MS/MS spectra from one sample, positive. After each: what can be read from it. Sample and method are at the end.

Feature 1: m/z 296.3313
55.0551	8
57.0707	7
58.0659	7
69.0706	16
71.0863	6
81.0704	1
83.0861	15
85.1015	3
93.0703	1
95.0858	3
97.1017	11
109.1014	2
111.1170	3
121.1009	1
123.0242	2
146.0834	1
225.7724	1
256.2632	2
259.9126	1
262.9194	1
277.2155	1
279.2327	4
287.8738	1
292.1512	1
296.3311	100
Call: Likely formula C20H41N ([M+H]+, ion C20H42N+). It comes off at 290 s.
Peak formulas, by exact mass: 296.3311 = C20H42N+ precursor; 111.1170 = C8H15+; 109.1014 = C8H13+; 97.1017 = C7H13+; 95.0858 = C7H11+; 85.1015 = C6H13+; 83.0861 = C6H11+; 81.0704 = C6H9+; 71.0863 = C5H11+; 69.0706 = C5H9+; 58.0659 = C3H8N+; 57.0707 = C4H9+; 55.0551 = C4H7+

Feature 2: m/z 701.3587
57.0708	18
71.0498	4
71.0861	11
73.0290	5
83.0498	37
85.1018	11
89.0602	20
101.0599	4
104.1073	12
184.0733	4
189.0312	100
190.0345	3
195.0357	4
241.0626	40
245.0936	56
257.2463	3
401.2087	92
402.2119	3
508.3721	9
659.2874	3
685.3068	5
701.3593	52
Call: Ion formula probably C35H59O10P2+. It comes off at 283 s.
Peak formulas, by exact mass: 701.3593 = C35H59O10P2+ precursor; 241.0626 = C11H14O4P+; 189.0312 = C7H10O4P+; 85.1018 = C6H13+; 83.0498 = C5H7O+; 73.0290 = C3H5O2+; 71.0861 = C5H11+; 57.0708 = C4H9+
Candidates for C35H58O10P2 [M+H]+, with the chance of each: COP(=O)(OCC(CO)(CO)COP(=O)(OC)Oc1ccc(C(C)(C)C)cc1C(C)(C)C)Oc1ccc(C(C)(C)C)cc1C(C)(C)C (in silico) (14%); not listed (86%)

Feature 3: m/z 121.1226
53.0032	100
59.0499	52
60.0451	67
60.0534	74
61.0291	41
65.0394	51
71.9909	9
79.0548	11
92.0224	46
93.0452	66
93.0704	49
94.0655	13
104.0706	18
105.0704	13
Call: Unknown. It comes off at 285 s.

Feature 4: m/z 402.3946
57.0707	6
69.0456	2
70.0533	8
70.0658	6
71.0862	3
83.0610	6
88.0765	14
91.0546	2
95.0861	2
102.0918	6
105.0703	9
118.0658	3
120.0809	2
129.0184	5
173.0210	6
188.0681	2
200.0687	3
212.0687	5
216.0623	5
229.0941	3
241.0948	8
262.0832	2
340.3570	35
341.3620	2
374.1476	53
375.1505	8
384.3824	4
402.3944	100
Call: Ion formula C24H52NO3+; adduct and structure open. This scan alone may not settle the call. It comes off at 289 s.

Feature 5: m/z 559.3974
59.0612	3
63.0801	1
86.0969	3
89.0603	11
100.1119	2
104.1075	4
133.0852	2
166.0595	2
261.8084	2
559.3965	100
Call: Small ions: 104.1075 C5H14NO+, 100.1119 C6H14N+, 89.0603 C4H9O2+, 86.0969 C5H12N+. Commonly read as 104.1075 (choline), 89.0603 (polyethylene glycol unit), 86.0969 (leucine or isoleucine immonium), though other structures fit. It comes off at 290 s.

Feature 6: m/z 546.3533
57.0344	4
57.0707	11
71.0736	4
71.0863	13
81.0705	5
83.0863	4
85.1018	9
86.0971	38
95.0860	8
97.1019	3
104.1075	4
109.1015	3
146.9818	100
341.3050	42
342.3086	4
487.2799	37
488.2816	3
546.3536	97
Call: Likely formula C26H54NO7P ([M+Na]+, ion C26H54NNaO7P+). Class: Glycerophospholipids. It comes off at 282 s.
Peak formulas, by exact mass: 546.3536 = C26H54NNaO7P+ precursor; 487.2799 = C23H45NaO7P+; 146.9818 = C2H5NaO4P+; 104.1075 = C5H14NO+; 95.0860 = C7H11+; 86.0971 = C5H12N+; 85.1018 = C6H13+; 81.0705 = C6H9+; 71.0863 = C5H11+; 57.0707 = C4H9+

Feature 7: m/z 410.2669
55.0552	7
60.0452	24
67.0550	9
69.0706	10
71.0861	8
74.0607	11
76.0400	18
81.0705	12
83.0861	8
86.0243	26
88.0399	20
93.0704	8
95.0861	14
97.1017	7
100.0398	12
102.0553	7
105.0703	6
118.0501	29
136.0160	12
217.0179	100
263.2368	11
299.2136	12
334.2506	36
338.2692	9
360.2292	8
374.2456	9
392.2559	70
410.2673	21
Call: Small ions: 118.0501 C4H8NO3+, 105.0703 C8H9+, 102.0553 C4H8NO2+, 100.0398 C4H6NO2+, 97.1017 C7H13+, 95.0861 C7H11+, 93.0704 C7H9+, 88.0399 C3H6NO2+, 86.0243 C3H4NO2+, 83.0861 C6H11+, 81.0705 C6H9+, 76.0400 C2H6NO2+, 74.0607 C3H8NO+, 71.0861 C5H11+, 69.0706 C5H9+, 67.0550 C5H7+. It comes off at 287 s.

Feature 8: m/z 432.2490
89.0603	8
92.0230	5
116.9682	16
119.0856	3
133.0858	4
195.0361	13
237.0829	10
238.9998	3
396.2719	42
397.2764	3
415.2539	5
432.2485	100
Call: Small ions: 119.0856 C9H11+, 89.0603 C4H9O2+. Commonly read as 89.0603 (polyethylene glycol unit), though other structures fit. It comes off at 286 s.

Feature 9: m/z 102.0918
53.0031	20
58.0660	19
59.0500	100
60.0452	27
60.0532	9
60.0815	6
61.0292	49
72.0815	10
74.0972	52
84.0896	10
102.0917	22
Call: Ion formula probably C5H12NO+. May be an in-source fragment. It comes off at 288 s.
Peak formulas, by exact mass: 102.0917 = C5H12NO+ precursor; 74.0972 = C4H12N+; 72.0815 = C4H10N+; 60.0815 = C3H10N+; 60.0452 = C2H6NO+; 59.0500 = C3H7O+; 58.0660 = C3H8N+

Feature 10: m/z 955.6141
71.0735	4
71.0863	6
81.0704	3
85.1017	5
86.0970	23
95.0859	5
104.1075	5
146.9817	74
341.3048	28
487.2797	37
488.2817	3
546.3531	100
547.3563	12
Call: Small ions: 86.0970 C5H12N+, 85.1017 C6H13+, 71.0863 C5H11+. It comes off at 286 s.

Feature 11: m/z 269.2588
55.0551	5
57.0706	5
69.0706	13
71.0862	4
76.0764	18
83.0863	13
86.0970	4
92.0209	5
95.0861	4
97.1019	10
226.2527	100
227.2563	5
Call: Ion formula probably C16H33N2O+. It comes off at 290 s.

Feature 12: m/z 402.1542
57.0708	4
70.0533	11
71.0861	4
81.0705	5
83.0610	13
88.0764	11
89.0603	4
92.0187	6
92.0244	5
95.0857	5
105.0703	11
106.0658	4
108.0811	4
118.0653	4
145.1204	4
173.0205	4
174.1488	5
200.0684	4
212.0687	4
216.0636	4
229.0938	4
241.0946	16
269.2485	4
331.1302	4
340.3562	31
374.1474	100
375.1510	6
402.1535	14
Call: Small ions: 105.0703 C8H9+, 95.0857 C7H11+, 92.0244 C4H2N3+, 88.0764 C4H10NO+, 83.0610 C4H7N2+, 81.0705 C6H9+. It comes off at 285 s.

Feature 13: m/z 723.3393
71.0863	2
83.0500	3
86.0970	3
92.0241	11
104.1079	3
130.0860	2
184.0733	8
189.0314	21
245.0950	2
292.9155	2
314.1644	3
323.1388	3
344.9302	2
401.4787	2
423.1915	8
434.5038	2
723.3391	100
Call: Small ions: 104.1079 C5H14NO+, 86.0970 C5H12N+, 71.0863 C5H11+. It comes off at 283 s.

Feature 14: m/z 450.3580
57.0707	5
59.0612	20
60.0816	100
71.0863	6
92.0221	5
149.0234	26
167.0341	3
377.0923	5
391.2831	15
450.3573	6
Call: Small ions: 149.0234 C8H5O3+, 71.0863 C5H11+. Commonly read as 149.0234 (phthalate), though other structures fit. It comes off at 290 s.

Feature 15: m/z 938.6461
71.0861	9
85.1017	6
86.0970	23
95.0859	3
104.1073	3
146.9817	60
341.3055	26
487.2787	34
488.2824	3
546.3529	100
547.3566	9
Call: Small ions: 86.0970 C5H12N+, 85.1017 C6H13+, 71.0861 C5H11+. It comes off at 285 s.

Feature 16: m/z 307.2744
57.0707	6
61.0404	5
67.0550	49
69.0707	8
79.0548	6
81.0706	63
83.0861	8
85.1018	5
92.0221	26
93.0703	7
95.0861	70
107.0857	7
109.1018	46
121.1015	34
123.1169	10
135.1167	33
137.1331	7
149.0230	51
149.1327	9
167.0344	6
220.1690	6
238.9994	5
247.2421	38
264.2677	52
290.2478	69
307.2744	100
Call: [M+H]+ of C19H34N2O; a weak lead is [(9Z,12Z,15Z)-octadeca-9,12,15-trienyl]urea, CCC=CCC=CCC=CCCCCCCCCNC(N)=O or something close to it. It comes off at 282 s.
Peak formulas, by exact mass: 307.2744 = C19H35N2O+ precursor; 247.2421 = C18H31+; 149.1327 = C11H17+; 137.1331 = C10H17+; 135.1167 = C10H15+; 123.1169 = C9H15+; 121.1015 = C9H13+; 109.1018 = C8H13+; 107.0857 = C8H11+; 95.0861 = C7H11+; 93.0703 = C7H9+; 85.1018 = C6H13+; 83.0861 = C6H11+; 81.0706 = C6H9+; 79.0548 = C6H7+; 69.0707 = C5H9+; 67.0550 = C5H7+; 57.0707 = C4H9+
Candidates for C19H34N2O [M+H]+, with the chance of each: [(9Z,12Z,15Z)-octadeca-9,12,15-trienyl]urea, CCC=CCC=CCC=CCCCCCCCCNC(N)=O (61%); not listed (39%)

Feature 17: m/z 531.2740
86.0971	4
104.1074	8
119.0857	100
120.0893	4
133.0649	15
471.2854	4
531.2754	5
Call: Formula candidates: C25H43N2O8S+, score 0.50. Under C25H43N2O8S+: main product ions: 133.0649 C9H9O+, 119.0857 C9H11+, 104.1074 C5H14NO+. It comes off at 288 s.

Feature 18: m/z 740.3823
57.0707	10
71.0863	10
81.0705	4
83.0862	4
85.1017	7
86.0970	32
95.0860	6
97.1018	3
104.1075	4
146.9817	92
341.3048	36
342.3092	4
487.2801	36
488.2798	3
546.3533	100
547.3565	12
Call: Small ions: 95.0860 C7H11+, 86.0970 C5H12N+, 85.1017 C6H13+, 71.0863 C5H11+. Commonly read as 86.0970 (leucine or isoleucine immonium), though other structures fit. It comes off at 284 s.

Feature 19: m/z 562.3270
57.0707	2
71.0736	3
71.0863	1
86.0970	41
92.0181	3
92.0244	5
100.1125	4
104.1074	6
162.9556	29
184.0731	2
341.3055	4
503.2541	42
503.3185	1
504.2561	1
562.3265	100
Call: Probably LPC 18:0, C26H54NO7P, as [M+K]+. It comes off at 284 s.
Peak formulas, by exact mass: 562.3265 = C26H54KNO7P+ precursor; 503.2541 = C23H45KO7P+; 341.3055 = C21H41O3+; 162.9556 = C2H5KO4P+; 104.1074 = C5H14NO+; 100.1125 = C6H14N+; 86.0970 = C5H12N+; 57.0707 = C4H9+

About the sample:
Sample origin: Homo sapiens
Acquired on: Q-Exactive MS
Study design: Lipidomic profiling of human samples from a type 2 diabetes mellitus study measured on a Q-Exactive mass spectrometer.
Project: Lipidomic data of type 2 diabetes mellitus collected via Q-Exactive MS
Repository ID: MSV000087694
